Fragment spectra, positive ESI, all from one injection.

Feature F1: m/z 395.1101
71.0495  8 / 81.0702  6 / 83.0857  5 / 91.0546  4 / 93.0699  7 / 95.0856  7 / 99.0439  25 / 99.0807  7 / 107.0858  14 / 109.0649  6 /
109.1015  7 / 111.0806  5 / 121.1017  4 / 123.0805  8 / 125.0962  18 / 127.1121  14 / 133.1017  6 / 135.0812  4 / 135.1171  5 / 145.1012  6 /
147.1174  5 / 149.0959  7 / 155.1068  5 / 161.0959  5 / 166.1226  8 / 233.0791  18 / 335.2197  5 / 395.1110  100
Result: [M+Na]+ of C20H20O7; probably COc1cc(C(=O)C2(C)OC2(C)C(=O)c2ccc(O)c(OC)c2)ccc1O or a near isomer. (p = 0.72). RT = 5.0 min.
Peak assignments: 395.1110 = C20H20NaO7+ precursor; 233.0791 = C11H14NaO4+ (C9H6O3 lost); 161.0959 = C11H13O+; 155.1068 = C9H15O2+; 149.0959 = C10H13O+; 147.1174 = C11H15+; 145.1012 = C11H13+; 135.1171 = C10H15+; 135.0812 = C9H11O+; 133.1017 = C10H13+; 127.1121 = C8H15O+; 125.0962 = C8H13O+; 123.0805 = C8H11O+; 121.1017 = C9H13+; 111.0806 = C7H11O+; 109.1015 = C8H13+; 109.0649 = C7H9O+; 107.0858 = C8H11+; 99.0807 = C6H11O+; 99.0439 = C5H7O2+; 95.0856 = C7H11+; 93.0699 = C7H9+; 91.0546 = C7H7+; 83.0857 = C6H11+; 81.0702 = C6H9+; 71.0495 = C4H7O+
Possible structures for C20H20O7 [M+Na]+ (probability): COc1cc(C(=O)C2(C)OC2(C)C(=O)c2ccc(O)c(OC)c2)ccc1O 0.19; not listed 0.81

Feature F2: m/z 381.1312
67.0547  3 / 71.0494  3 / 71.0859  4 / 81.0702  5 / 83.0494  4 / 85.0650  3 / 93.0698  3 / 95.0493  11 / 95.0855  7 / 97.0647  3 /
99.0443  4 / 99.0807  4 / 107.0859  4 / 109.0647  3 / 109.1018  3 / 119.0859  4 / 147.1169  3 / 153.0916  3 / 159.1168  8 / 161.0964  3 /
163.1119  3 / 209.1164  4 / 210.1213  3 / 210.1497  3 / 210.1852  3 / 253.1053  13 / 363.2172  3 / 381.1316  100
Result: Ion formula probably C20H22NaO6+. (p = 0.73). RT = 5.0 min.
Peak assignments: 381.1316 = C20H22NaO6+ precursor; 163.1119 = C11H15O+; 161.0964 = C11H13O+; 159.1168 = C12H15+; 153.0916 = C9H13O2+; 147.1169 = C11H15+; 119.0859 = C9H11+; 109.1018 = C8H13+; 109.0647 = C7H9O+; 107.0859 = C8H11+; 99.0807 = C6H11O+; 99.0443 = C5H7O2+; 97.0647 = C6H9O+; 95.0855 = C7H11+; 95.0493 = C6H7O+; 93.0698 = C7H9+; 85.0650 = C5H9O+; 83.0494 = C5H7O+; 81.0702 = C6H9+; 71.0859 = C5H11+; 71.0494 = C4H7O+; 67.0547 = C5H7+

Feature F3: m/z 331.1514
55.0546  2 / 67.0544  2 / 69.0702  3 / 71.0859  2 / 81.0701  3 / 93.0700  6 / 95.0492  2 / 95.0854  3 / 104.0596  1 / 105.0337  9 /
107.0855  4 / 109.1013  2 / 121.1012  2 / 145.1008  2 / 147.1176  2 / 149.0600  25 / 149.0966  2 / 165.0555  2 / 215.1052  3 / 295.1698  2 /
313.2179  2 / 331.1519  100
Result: Ion C17H24NaO5+, likely [M+Na]+ of C17H24O5; structure open. (p = 0.79). RT = 5.0 min.
Peak assignments: 331.1519 = C17H24NaO5+ precursor; 215.1052 = C12H16NaO2+ (C5H8O3 lost); 165.0555 = C9H9O3+ (C8H15NaO2 lost); 149.0966 = C10H13O+ (C7H11NaO4 lost); 149.0600 = C9H9O2+ (C8H15NaO3 lost); 147.1176 = C11H15+ (C6H9NaO5 lost); 145.1008 = C11H13+ (C6H11NaO5 lost); 121.1012 = C9H13+; 109.1013 = C8H13+; 107.0855 = C8H11+; 105.0337 = C7H5O+; 95.0854 = C7H11+; 95.0492 = C6H7O+; 93.0700 = C7H9+; 81.0701 = C6H9+; 71.0859 = C5H11+; 69.0702 = C5H9+; 67.0544 = C5H7+; 55.0546 = C4H7+

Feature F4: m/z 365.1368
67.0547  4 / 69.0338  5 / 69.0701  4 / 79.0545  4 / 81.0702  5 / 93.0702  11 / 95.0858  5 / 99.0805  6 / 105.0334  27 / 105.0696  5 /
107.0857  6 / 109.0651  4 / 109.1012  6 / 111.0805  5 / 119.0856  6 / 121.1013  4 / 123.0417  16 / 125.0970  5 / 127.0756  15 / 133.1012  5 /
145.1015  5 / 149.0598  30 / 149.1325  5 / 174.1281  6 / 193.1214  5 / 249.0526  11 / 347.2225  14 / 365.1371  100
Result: Ion formula probably C20H22NaO5+. This scan alone may not settle the call. (p = 0.69). RT = 5.0 min.
Peak assignments: 365.1371 = C20H22NaO5+ precursor; 249.0526 = C14H10NaO3+ (C6H12O2 lost); 149.1325 = C11H17+; 149.0598 = C9H9O2+; 145.1015 = C11H13+; 133.1012 = C10H13+; 127.0756 = C7H11O2+; 125.0970 = C8H13O+; 123.0417 = C5H8NaO2+; 121.1013 = C9H13+; 119.0856 = C9H11+; 111.0805 = C7H11O+; 109.1012 = C8H13+; 109.0651 = C7H9O+; 107.0857 = C8H11+; 105.0696 = C8H9+; 105.0334 = C7H5O+; 99.0805 = C6H11O+; 95.0858 = C7H11+; 93.0702 = C7H9+; 81.0702 = C6H9+; 79.0545 = C6H7+; 69.0701 = C5H9+; 69.0338 = C4H5O+; 67.0547 = C5H7+

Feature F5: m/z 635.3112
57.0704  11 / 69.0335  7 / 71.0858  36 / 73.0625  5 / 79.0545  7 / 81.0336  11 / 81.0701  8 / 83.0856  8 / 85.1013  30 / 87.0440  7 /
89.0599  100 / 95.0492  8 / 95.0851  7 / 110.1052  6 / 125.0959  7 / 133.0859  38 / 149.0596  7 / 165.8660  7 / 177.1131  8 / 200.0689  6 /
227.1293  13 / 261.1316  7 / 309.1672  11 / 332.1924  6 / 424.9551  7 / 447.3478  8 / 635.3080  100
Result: Small ions: 133.0859 C6H13O3+, 95.0851 C7H11+, 95.0492 C6H7O+, 89.0599 C4H9O2+, 87.0440 C4H7O2+, 85.1013 C6H13+, 83.0856 C6H11+, 81.0701 C6H9+, 81.0336 C5H5O+, 79.0545 C6H7+, 71.0858 C5H11+, 69.0335 C4H5O+, 57.0704 C4H9+. RT = 5.0 min

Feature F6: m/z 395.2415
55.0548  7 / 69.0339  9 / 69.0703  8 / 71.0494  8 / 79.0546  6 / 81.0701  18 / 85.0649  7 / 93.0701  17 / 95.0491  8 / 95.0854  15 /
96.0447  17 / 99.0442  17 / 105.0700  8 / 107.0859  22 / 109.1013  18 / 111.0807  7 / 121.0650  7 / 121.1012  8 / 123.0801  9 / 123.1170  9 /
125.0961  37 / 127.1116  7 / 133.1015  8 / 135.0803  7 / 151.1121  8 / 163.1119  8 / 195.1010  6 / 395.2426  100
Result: Tentative formulas, best first: C22H35O6+ (94% of fragment height); C21H32N4NaO2+ (100% of fragment height). Under C22H35O6+: fragment formulas: 195.1010 C11H15O3+, 163.1119 C11H15O+, 151.1121 C10H15O+, 135.0803 C9H11O+, 133.1015 C10H13+, 127.1116 C8H15O+, 125.0961 C8H13O+, 123.1170 C9H15+, 123.0801 C8H11O+, 121.1012 C9H13+, 121.0650 C8H9O+, 111.0807 C7H11O+, 109.1013 C8H13+, 107.0859 C8H11+, 105.0700 C8H9+, 99.0442 C5H7O2+, 95.0854 C7H11+, 95.0491 C6H7O+, 93.0701 C7H9+, 85.0649 C5H9O+, 81.0701 C6H9+, 79.0546 C6H7+, 71.0494 C4H7O+, 69.0703 C5H9+, 69.0339 C4H5O+, 55.0548 C4H7+. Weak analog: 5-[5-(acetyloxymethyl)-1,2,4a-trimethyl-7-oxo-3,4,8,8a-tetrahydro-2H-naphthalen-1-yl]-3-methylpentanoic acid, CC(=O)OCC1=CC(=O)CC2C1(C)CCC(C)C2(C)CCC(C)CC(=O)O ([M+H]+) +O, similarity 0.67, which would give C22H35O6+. RT = 5.0 min

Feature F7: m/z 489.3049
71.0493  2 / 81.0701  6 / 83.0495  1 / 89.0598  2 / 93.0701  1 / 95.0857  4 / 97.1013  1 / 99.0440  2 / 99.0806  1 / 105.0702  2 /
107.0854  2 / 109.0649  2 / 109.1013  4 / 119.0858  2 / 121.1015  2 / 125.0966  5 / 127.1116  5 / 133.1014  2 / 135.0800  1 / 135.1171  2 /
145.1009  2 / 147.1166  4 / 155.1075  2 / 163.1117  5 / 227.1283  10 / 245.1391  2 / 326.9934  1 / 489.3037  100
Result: Tentative formulas, best first: C25H45O9+ (100% of fragment height). If right, neutral C25H44O9, [M+H]+. Under C25H45O9+: assigned ions: 245.1391 C12H21O5+, 227.1283 C12H19O4+, 163.1117 C11H15O+, 155.1075 C9H15O2+, 147.1166 C11H15+, 145.1009 C11H13+, 135.1171 C10H15+, 135.0800 C9H11O+, 133.1014 C10H13+, 127.1116 C8H15O+, 125.0966 C8H13O+, 121.1015 C9H13+, 119.0858 C9H11+, 109.1013 C8H13+, 109.0649 C7H9O+, 107.0854 C8H11+, 105.0702 C8H9+, 99.0806 C6H11O+, 99.0440 C5H7O2+, 97.1013 C7H13+, 95.0857 C7H11+, 93.0701 C7H9+, 89.0598 C4H9O2+, 83.0495 C5H7O+, 81.0701 C6H9+, 71.0493 C4H7O+. RT = 5.0 min

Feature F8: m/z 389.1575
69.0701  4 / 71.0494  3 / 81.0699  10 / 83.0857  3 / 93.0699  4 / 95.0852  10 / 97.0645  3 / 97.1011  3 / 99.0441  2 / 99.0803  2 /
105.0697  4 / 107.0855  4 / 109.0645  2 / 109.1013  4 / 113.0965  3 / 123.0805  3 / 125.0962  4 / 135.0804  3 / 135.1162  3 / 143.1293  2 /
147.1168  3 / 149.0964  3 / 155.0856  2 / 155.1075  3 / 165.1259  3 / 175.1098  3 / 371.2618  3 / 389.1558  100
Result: Ion formula probably C19H26NaO7+. This scan alone may not settle the call. (p = 0.79). RT = 5.0 min.
Peak assignments: 389.1558 = C19H26NaO7+ precursor; 175.1098 = C10H16NaO+; 165.1259 = C9H18NaO+; 155.1075 = C9H15O2+; 155.0856 = C12H11+; 149.0964 = C10H13O+; 147.1168 = C11H15+; 135.1162 = C10H15+; 135.0804 = C9H11O+; 125.0962 = C8H13O+; 123.0805 = C8H11O+; 113.0965 = C7H13O+; 109.1013 = C8H13+; 109.0645 = C7H9O+; 107.0855 = C8H11+; 105.0697 = C8H9+; 99.0803 = C6H11O+; 99.0441 = C5H7O2+; 97.1011 = C7H13+; 97.0645 = C6H9O+; 95.0852 = C7H11+; 93.0699 = C7H9+; 83.0857 = C6H11+; 81.0699 = C6H9+; 71.0494 = C4H7O+; 69.0701 = C5H9+

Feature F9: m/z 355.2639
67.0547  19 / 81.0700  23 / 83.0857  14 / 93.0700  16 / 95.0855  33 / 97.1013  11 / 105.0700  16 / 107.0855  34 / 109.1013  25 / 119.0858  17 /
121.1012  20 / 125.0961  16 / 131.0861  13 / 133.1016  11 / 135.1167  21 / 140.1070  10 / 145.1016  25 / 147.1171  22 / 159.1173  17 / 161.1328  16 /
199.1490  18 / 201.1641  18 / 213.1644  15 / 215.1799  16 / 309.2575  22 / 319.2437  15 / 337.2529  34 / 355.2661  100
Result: Mass differences fit H2O to 337.2529, 2 H2O to 319.2437. Small ions: 161.1328 C12H17+, 159.1173 C12H15+, 147.1171 C11H15+, 145.1016 C11H13+, 140.1070 C8H14NO+, 135.1167 C10H15+, 133.1016 C10H13+, 131.0861 C10H11+, 125.0961 C8H13O+, 121.1012 C9H13+, 119.0858 C9H11+, 109.1013 C8H13+, 107.0855 C8H11+, 105.0700 C8H9+, 97.1013 C7H13+, 95.0855 C7H11+, 93.0700 C7H9+, 83.0857 C6H11+, 81.0700 C6H9+, 67.0547 C5H7+. RT = 5.1 min

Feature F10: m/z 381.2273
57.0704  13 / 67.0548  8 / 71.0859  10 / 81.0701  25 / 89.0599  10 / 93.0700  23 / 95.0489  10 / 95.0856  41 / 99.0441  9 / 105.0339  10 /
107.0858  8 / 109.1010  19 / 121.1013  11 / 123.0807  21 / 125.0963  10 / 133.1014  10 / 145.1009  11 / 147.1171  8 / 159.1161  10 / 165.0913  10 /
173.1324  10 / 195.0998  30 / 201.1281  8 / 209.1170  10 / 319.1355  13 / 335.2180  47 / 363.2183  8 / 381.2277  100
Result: Ion formula probably C21H33O6+. This scan alone may not settle the call. (p = 0.79). RT = 5.1 min.
Peak assignments: 381.2277 = C21H33O6+ precursor; 363.2183 = C21H31O5+ (H2O lost); 209.1170 = C12H17O3+ (C9H16O3 lost); 201.1281 = C14H17O+ (C7H16O5 lost); 173.1324 = C13H17+; 165.0913 = C10H13O2+; 159.1161 = C12H15+; 147.1171 = C11H15+; 145.1009 = C11H13+; 133.1014 = C10H13+; 125.0963 = C8H13O+; 123.0807 = C8H11O+; 121.1013 = C9H13+; 109.1010 = C8H13+; 107.0858 = C8H11+; 105.0339 = C7H5O+; 99.0441 = C5H7O2+; 95.0856 = C7H11+; 95.0489 = C6H7O+; 93.0700 = C7H9+; 81.0701 = C6H9+; 71.0859 = C5H11+; 67.0548 = C5H7+; 57.0704 = C4H9+

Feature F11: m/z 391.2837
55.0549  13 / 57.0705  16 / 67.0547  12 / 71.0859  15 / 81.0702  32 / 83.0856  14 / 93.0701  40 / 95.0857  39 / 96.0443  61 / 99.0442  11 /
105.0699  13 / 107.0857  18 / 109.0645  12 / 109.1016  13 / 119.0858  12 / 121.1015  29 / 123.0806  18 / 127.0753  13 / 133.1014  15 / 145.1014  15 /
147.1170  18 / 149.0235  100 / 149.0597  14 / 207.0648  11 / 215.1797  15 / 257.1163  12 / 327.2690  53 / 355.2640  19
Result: Ion C24H39O4+, likely [M+H]+ of C24H38O4; structure open. (p = 0.85). RT = 5.1 min.
Peak assignments: 355.2640 = C24H35O2+ (2 H2O lost); 327.2690 = C23H35O+ (CH2O2 + H2O lost); 215.1797 = C16H23+ (C8H16O4 lost); 207.0648 = C11H11O4+ (C13H28 lost); 149.0597 = C9H9O2+; 149.0235 = C8H5O3+; 147.1170 = C11H15+; 145.1014 = C11H13+; 133.1014 = C10H13+; 127.0753 = C7H11O2+; 123.0806 = C8H11O+; 121.1015 = C9H13+; 119.0858 = C9H11+; 109.1016 = C8H13+; 109.0645 = C7H9O+; 107.0857 = C8H11+; 105.0699 = C8H9+; 99.0442 = C5H7O2+; 95.0857 = C7H11+; 93.0701 = C7H9+; 83.0856 = C6H11+; 81.0702 = C6H9+; 71.0859 = C5H11+; 67.0547 = C5H7+; 57.0705 = C4H9+; 55.0549 = C4H7+
Possible structures for C24H38O4 [M+H]+ (probability): Apocholic acid, CC(CCC(=O)O)C1CCC2=C3CCC4CC(O)CCC4(C)C3CC(O)C21C 0.23; 3beta,6beta-Dihydroxychol-4-en-24-oic Acid, CC(CCC(=O)O)C1CCC2C3CC(O)C4=CC(O)CCC4(C)C3CCC12C 0.09; CC(=O)OCC=C(C)CCC=C(C)CCC=C(CCC=C(C)C)COC(C)=O 0.05; CC12CCC3C(CCC4CC(OC=O)CCC43C)C1CCC2CCCC(=O)O 0.04; not listed 0.59

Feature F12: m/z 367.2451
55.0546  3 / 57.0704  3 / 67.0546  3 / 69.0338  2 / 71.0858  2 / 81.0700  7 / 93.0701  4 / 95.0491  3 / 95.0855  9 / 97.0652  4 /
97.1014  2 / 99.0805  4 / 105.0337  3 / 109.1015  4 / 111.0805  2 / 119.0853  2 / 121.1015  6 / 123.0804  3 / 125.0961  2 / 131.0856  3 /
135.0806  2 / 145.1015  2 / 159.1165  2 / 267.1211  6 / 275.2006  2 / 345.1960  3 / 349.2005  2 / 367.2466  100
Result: Small ions: 159.1165 C12H15+, 145.1015 C11H13+, 135.0806 C9H11O+, 131.0856 C10H11+, 125.0961 C8H13O+, 123.0804 C8H11O+, 121.1015 C9H13+, 119.0853 C9H11+, 111.0805 C7H11O+, 109.1015 C8H13+, 99.0805 C6H11O+, 97.1014 C7H13+, 97.0652 C6H9O+, 95.0855 C7H11+, 95.0491 C6H7O+, 93.0701 C7H9+, 81.0700 C6H9+, 71.0858 C5H11+, 69.0338 C4H5O+, 67.0546 C5H7+, 57.0704 C4H9+, 55.0546 C4H7+. RT = 5.1 min

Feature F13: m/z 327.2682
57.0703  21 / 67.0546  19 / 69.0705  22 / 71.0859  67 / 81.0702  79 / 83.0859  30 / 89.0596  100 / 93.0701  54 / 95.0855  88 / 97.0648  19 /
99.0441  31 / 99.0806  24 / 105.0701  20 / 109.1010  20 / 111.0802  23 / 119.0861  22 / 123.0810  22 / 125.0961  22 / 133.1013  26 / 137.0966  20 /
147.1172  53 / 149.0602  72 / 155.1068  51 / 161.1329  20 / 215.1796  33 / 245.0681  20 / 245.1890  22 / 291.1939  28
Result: Ion formula probably C23H35O+. This scan alone may not settle the call. (p = 0.76). RT = 5.1 min.
Peak assignments: 215.1796 = C16H23+ (C7H12O lost); 161.1329 = C12H17+ (C11H18O lost); 147.1172 = C11H15+ (C12H20O lost); 137.0966 = C9H13O+ (C14H22 lost); 133.1013 = C10H13+ (C13H22O lost); 125.0961 = C8H13O+; 123.0810 = C8H11O+; 119.0861 = C9H11+; 111.0802 = C7H11O+; 109.1010 = C8H13+; 105.0701 = C8H9+; 99.0806 = C6H11O+; 97.0648 = C6H9O+; 95.0855 = C7H11+; 93.0701 = C7H9+; 83.0859 = C6H11+; 81.0702 = C6H9+; 71.0859 = C5H11+; 69.0705 = C5H9+; 67.0546 = C5H7+; 57.0703 = C4H9+
Possible structures (probability): CC(CC=O)C1CCC2C3CCC4CC(O)CCC4(C)C3CC(O)C12C as [M+H-2H2O]+ (in silico) 0.04; C=C=CC(O)C1CCC2C3CCC4CC(O)CCC4(C)C3CCC12C as [M+H-H2O]+ 0.03; C=C1C=CCC23CCC4C(CCC5CC(O)CCC54C)C2CCC13 as [M+H]+ 0.03; not listed 0.90

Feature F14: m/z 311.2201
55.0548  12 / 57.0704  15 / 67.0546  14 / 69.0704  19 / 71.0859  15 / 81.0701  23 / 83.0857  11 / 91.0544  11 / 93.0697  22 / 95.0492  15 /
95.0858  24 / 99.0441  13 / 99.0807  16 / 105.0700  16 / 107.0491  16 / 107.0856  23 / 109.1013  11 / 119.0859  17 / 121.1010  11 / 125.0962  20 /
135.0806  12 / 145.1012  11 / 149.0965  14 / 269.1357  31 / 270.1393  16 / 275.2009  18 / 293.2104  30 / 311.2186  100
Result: Mass differences fit H2O to 293.2104. Small ions: 149.0965 C10H13O+, 135.0806 C9H11O+, 125.0962 C8H13O+, 121.1010 C9H13+, 119.0859 C9H11+, 109.1013 C8H13+, 107.0856 C8H11+, 107.0491 C7H7O+, 105.0700 C8H9+, 99.0807 C6H11O+, 99.0441 C5H7O2+, 95.0858 C7H11+, 95.0492 C6H7O+, 93.0697 C7H9+, 91.0544 C7H7+, 83.0857 C6H11+, 81.0701 C6H9+, 71.0859 C5H11+, 69.0704 C5H9+, 67.0546 C5H7+, 57.0704 C4H9+, 55.0548 C4H7+. RT = 5.1 min

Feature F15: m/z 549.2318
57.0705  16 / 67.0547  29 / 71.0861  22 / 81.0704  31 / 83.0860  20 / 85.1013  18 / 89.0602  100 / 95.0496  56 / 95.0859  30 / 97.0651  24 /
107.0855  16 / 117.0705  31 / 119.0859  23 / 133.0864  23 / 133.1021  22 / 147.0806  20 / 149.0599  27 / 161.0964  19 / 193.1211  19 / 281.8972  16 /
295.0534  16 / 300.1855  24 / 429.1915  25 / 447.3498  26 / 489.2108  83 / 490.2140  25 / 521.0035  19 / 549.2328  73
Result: Mass differences fit C2H4O2 to 489.2108. Small ions: 133.0864 C6H13O3+, 119.0859 C9H11+, 117.0705 C9H9+, 107.0855 C8H11+, 97.0651 C6H9O+, 95.0859 C7H11+, 95.0496 C6H7O+, 89.0602 C4H9O2+, 85.1013 C6H13+, 83.0860 C6H11+, 81.0704 C6H9+, 71.0861 C5H11+, 67.0547 C5H7+, 57.0705 C4H9+. RT = 5.1 min

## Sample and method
Organism or sample type: Homo sapiens
MS platform: Q Exactive
Study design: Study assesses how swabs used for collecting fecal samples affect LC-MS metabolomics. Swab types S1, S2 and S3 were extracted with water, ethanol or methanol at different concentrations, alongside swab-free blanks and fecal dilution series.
Extract: 50% methanol
Material: feces
Swab type: S2
Method: C18 RP-UHPLC Q Exactive positive
Data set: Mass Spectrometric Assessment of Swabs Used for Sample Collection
Tags: Swab, metabolomics, GNPS, feces
